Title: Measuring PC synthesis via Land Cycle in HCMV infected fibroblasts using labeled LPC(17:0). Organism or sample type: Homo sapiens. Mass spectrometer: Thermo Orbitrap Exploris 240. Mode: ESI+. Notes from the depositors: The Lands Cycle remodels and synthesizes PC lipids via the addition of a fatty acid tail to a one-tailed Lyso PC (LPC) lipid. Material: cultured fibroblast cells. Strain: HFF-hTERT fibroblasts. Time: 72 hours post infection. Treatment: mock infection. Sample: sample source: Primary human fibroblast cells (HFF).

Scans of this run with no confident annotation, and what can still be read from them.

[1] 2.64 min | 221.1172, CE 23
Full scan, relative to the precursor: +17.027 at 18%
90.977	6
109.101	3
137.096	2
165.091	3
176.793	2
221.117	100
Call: Ion formula C13H17O3+; adduct and structure open. A better scan would help confirm this. Estimated probability 0.95.
Chance of each structure for C13H16O3 [M+H]+: 1-butan-2-yl-4-oxatricyclo[5.2.1.02,6]dec-8-ene-3,5-dione, CCC(C)C12C=CC(C1)C1C(=O)OC(=O)C12: 0.13 | 2-butyl-4-oxatricyclo[5.2.1.02,6]dec-8-ene-3,5-dione, CCCCC12C(=O)OC(=O)C1C1C=CC2C1: 0.04 | not listed: 0.83
Peaks: 109.101 = C8H13+ (loss of C5H4O3) | 137.096 = C9H13O+ (loss of C4H4O2) | 165.091 = C10H13O2+ (loss of C3H4O) | 221.117 = C13H17O3+ precursor

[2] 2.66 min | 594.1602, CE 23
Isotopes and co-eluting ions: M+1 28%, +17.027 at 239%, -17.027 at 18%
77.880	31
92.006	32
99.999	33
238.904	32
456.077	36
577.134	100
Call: Best ion formula, uncertain: C30H28NO12+. A better scan would help confirm this. Some main peaks are unassigned, so the spectrum may be mixed.

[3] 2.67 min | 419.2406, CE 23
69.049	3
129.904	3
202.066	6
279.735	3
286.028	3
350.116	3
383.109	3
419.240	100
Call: Best ion formula, uncertain: C22H36NaO6+. Another ion of the same compound would help confirm this. The spectrum may be mixed.

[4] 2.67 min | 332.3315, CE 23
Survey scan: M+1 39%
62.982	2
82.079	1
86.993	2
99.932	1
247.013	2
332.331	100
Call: Ion formula C23H42N+; adduct and structure open. A better scan would help confirm this.

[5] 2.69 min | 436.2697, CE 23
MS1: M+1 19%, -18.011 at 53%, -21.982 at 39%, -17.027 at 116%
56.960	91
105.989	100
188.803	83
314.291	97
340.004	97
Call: Best ion formula, uncertain: C24H38NO6+. Another ion of the same compound would help confirm this. Some main peaks are unassigned, so the spectrum may be mixed.

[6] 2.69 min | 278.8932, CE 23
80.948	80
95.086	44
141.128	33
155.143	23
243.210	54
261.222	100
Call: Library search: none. No formula scored well.

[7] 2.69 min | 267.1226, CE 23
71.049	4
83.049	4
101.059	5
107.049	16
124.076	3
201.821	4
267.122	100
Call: Ion formula C14H19O5+; adduct and structure open. A better scan would help confirm this. Estimated probability 0.97.
Chance of each structure for C14H18O5 [M+H]+: COC1CC(O)C2OC(c3ccccc3)OCC2O1: 0.12 | Methyl 4,6-O-benzylidene-3-deoxy-a-glucopyranoside, COC1OC2COC(c3ccccc3)OC2CC1O: 0.10 | not listed: 0.78
Peaks: 71.049 = C4H7O+ (loss of C10H12O4) | 83.049 = C5H7O+ (loss of C9H12O4) | 101.059 = C5H9O2+ (loss of C9H10O3) | 107.049 = C7H7O+ (loss of C7H12O4) | 267.122 = C14H19O5+ precursor

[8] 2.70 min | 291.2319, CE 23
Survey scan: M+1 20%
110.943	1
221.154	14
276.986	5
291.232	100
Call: Best ion formula, uncertain: C19H31O2+. Estimated probability 0.81.
Peaks: 221.154 = C14H21O2+ (loss of C5H10) | 291.232 = C19H31O2+ precursor
